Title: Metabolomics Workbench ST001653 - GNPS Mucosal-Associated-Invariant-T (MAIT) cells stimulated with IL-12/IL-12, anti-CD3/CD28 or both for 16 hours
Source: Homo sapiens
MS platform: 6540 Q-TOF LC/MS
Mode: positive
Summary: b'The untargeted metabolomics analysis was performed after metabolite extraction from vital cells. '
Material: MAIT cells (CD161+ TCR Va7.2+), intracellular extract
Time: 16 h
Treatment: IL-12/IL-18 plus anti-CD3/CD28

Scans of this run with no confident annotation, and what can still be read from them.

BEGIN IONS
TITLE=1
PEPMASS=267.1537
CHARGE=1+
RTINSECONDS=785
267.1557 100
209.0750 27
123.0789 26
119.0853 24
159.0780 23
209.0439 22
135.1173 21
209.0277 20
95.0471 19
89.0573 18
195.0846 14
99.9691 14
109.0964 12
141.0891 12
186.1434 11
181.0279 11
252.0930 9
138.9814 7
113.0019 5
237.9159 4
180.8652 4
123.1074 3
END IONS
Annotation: Not annotated.

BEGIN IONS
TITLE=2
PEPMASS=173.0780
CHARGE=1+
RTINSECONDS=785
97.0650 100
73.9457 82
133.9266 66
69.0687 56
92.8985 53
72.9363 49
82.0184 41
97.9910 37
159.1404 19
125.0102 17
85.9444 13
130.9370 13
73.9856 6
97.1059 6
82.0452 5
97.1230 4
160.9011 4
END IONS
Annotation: Likely inorganic or metal-containing ion. A better scan would help confirm this.

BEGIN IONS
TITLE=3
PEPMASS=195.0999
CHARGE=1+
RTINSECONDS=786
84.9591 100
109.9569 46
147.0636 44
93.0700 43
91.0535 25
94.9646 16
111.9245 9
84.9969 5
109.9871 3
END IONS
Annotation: Unknown.

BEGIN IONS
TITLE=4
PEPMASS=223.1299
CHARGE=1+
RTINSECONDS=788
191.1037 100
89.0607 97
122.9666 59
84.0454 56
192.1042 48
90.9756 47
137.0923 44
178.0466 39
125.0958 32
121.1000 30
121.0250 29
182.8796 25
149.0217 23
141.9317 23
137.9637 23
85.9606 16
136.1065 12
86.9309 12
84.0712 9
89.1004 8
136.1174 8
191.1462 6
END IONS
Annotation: Neutral losses: CH4O to 191.1037.

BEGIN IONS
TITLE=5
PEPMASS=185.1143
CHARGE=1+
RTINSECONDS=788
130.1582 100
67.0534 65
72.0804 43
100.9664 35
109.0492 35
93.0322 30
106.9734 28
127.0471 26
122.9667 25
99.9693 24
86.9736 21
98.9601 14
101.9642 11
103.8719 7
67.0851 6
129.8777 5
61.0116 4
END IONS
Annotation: Unknown.

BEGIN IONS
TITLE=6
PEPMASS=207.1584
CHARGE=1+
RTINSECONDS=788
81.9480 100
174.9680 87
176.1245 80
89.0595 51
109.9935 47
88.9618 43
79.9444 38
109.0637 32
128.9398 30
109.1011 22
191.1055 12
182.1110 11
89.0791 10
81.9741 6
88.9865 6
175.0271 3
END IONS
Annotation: Not annotated.

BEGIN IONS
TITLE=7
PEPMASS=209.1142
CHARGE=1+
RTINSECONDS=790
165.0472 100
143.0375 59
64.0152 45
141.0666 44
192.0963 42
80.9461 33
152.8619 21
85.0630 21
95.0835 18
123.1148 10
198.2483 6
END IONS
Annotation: Tentative composition C10H18NaO3+. A better scan would help confirm this. Much of the strong signal is not assigned to this ion.

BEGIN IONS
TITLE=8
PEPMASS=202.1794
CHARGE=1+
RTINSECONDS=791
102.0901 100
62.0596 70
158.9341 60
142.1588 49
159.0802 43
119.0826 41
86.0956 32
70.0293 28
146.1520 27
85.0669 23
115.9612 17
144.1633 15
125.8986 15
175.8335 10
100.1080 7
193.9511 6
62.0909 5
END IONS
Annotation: Tentative composition C11H24NO2+.

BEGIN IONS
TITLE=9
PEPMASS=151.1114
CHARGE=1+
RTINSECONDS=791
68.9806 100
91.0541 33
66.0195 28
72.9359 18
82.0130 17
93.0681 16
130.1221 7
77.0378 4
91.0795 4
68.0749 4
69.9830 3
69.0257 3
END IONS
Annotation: C10H15O+; most likely C10H14O as [M+H]+. No structure assigned. Much of the strong signal is not assigned to this ion.

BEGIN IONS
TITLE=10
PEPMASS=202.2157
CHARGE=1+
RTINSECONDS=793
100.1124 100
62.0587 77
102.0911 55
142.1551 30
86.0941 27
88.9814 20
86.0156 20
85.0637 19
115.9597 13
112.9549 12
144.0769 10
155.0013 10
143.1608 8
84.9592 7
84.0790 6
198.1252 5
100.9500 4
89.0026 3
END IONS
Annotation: C12H28NO+; most likely C12H27NO as [M+H]+. No structure assigned.

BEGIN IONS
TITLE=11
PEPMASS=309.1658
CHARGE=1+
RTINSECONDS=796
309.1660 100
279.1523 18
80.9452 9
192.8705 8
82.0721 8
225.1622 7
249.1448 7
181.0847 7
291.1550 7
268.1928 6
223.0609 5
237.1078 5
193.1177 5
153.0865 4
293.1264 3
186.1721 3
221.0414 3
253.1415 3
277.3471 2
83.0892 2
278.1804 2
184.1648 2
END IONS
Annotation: Neutral losses: H2O to 291.1550, C2H4O2 to 249.1448.

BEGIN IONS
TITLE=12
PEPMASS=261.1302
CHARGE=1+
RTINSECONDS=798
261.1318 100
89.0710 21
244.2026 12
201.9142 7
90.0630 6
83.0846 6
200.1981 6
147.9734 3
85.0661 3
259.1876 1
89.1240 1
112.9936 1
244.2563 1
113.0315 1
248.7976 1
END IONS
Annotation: Unknown.

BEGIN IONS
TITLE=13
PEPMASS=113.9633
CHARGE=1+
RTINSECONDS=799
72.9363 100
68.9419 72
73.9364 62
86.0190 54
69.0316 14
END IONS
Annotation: Likely inorganic or metal-containing ion.

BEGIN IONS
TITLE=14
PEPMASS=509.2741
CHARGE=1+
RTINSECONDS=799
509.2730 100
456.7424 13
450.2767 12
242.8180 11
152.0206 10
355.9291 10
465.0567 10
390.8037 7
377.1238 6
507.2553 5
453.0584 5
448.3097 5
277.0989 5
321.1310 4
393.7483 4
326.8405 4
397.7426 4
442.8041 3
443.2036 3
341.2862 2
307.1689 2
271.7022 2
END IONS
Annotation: No annotation.

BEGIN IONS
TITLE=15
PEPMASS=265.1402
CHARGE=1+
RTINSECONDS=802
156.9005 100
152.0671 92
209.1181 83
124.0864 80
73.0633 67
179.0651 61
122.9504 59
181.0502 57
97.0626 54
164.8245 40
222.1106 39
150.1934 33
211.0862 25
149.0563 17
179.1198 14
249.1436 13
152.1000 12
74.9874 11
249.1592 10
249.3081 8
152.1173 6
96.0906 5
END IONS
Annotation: No annotation.

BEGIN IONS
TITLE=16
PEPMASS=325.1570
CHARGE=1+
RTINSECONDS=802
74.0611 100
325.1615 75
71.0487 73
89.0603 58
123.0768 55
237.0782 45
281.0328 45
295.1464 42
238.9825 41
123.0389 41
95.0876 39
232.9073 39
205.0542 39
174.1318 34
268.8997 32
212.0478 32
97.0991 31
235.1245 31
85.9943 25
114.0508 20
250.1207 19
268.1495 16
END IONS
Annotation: Neutral losses: CH2O to 295.1464.

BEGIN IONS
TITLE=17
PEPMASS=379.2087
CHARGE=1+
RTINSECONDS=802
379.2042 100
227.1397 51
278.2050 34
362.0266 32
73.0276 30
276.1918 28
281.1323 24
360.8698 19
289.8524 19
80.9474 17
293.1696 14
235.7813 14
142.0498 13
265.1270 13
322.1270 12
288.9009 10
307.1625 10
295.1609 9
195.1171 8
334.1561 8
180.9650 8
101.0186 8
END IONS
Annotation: No annotation.

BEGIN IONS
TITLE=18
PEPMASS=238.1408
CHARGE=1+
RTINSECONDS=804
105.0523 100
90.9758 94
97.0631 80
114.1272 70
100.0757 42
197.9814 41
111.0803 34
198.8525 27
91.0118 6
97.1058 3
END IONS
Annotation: No annotation.

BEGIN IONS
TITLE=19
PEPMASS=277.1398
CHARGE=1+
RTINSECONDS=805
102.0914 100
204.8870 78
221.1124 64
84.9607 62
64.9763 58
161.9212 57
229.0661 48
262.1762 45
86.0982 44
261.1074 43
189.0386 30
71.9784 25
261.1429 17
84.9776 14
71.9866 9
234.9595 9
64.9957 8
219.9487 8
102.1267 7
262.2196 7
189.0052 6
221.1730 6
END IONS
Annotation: No confident match or formula.

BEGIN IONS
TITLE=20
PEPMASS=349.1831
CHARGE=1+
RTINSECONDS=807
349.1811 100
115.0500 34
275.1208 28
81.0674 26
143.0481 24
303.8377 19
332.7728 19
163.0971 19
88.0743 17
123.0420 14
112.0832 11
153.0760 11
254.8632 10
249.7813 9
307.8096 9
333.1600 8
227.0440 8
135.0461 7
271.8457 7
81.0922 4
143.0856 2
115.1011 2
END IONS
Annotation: Unknown.

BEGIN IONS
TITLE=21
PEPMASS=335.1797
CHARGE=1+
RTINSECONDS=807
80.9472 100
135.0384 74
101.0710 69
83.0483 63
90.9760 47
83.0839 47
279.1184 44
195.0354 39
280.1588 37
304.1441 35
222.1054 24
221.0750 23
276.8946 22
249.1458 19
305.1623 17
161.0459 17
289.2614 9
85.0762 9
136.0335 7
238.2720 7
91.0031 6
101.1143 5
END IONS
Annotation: Neutral losses: C4H8 to 279.1184.

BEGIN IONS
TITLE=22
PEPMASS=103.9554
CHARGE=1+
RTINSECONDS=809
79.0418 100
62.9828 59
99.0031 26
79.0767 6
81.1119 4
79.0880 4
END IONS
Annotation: Likely inorganic or metal-containing ion. A better scan would help confirm this.
